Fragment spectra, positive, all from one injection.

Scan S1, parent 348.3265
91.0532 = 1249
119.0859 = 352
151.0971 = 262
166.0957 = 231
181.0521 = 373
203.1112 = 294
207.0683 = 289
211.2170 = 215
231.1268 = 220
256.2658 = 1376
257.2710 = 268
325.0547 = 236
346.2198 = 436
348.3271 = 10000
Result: Tentative composition C23H42NO+. A better scan would help confirm this. Elutes at 4.6 min.

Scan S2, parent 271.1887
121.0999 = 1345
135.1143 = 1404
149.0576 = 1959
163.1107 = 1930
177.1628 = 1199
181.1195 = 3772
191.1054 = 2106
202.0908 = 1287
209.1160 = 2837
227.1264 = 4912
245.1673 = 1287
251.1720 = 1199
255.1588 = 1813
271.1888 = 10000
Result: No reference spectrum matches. No formula scored well. Elutes at 4.3 min.

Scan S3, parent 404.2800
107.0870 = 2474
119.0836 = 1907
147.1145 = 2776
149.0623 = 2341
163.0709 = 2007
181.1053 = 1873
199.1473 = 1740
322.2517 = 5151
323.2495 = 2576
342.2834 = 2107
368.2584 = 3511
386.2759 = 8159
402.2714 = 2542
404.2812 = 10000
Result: Tentative composition C24H38NO4+. Much of the strong signal is not assigned to this ion. Elutes at 4.8 min.

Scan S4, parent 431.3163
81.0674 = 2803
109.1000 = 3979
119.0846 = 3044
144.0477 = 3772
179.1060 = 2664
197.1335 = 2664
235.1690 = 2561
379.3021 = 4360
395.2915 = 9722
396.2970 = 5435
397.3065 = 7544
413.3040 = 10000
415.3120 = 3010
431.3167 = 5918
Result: The ion is C27H43O4+. Elutes at 4.4 min.

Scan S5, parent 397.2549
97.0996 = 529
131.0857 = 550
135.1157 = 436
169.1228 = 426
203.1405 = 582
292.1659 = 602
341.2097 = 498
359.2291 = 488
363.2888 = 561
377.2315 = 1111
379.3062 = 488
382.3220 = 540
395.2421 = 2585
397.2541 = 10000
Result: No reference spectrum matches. No formula scored well. Low-mass fragments fit 169.1228 C10H17O2+, 131.0857 C10H11+. Elutes at 4.8 min.

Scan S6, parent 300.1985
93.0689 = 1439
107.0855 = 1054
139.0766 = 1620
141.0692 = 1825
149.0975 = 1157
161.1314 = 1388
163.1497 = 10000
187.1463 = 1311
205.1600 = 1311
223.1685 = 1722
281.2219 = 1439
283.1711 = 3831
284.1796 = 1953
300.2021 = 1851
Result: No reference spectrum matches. No formula scored well. Losses from the precursor: NH3 to 283.1711. Low-mass fragments fit 107.0855 C8H11+. Elutes at 4.4 min.

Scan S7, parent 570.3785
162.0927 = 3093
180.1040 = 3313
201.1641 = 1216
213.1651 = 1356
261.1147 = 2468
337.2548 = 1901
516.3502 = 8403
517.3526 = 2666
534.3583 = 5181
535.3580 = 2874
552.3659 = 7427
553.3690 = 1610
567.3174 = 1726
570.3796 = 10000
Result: Ion C34H52NO6+, likely [M+H]+ of C34H51NO6; structure open. Elutes at 4.7 min.

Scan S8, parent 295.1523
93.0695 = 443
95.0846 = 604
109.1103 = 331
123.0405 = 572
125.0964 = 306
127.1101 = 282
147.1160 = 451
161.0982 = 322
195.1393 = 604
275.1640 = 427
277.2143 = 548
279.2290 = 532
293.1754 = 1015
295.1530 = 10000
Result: Tentative composition C16H23O5+. The call may need more than this one scan. Elutes at 4.3 min.

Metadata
Organism or sample type: Homo sapiens
Mass spectrometer: maXis
Material: feces
Project: Danone fermentation study
